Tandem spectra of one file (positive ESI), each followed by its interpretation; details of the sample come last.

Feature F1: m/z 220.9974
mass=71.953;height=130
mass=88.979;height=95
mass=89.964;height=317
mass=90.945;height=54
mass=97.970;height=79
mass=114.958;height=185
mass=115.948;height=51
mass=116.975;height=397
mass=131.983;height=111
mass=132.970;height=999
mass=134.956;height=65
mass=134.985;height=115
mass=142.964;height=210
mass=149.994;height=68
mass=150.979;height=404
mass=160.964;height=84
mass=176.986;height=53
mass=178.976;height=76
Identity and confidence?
Reads as inorganic or metal-containing ion. Eluted at 12.4 min.

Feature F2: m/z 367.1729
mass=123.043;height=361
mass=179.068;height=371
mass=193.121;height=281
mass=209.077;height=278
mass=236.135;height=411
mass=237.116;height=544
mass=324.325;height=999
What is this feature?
Ion formula probably C17H28NaO7+. The call may need more than this one scan. Much of the strong signal is not assigned to this ion. Eluted at 11.0 min.

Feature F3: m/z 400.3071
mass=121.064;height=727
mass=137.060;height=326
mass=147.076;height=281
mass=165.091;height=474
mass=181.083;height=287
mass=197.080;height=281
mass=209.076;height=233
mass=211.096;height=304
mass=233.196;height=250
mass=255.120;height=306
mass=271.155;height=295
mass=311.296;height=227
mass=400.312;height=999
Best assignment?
Composition C22H42NO5+; not identified further. This scan alone may not settle the call. Eluted at 11.1 min.

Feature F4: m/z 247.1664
mass=80.951;height=48
mass=83.061;height=37
mass=107.060;height=49 "C6H7N2+"
mass=124.087;height=999 "C6H10N3+"
mass=148.087;height=238 "C8H10N3+ loss of C4H9N3"
mass=165.114;height=125 "C8H13N4+ loss of C4H6N2"
What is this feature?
Ion formula probably C12H19N6+. Eluted at 12.1 min.

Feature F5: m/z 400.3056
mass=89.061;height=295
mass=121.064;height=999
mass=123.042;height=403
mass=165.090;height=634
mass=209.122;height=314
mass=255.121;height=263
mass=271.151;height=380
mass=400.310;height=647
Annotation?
Ion formula probably C22H42NO5+. This scan alone may not settle the call. Eluted at 11.6 min.

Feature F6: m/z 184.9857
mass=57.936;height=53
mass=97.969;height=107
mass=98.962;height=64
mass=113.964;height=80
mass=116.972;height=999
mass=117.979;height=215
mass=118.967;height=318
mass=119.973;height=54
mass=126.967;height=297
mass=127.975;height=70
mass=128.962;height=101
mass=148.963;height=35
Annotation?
Reads as inorganic or metal-containing ion. Eluted at 12.2 min.

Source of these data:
Organism: Homo sapiens
MS platform: maXis
Material: urine
Treatment: storage in fridge for 24 hours
Data set: Urine Storage Study 5.16.22
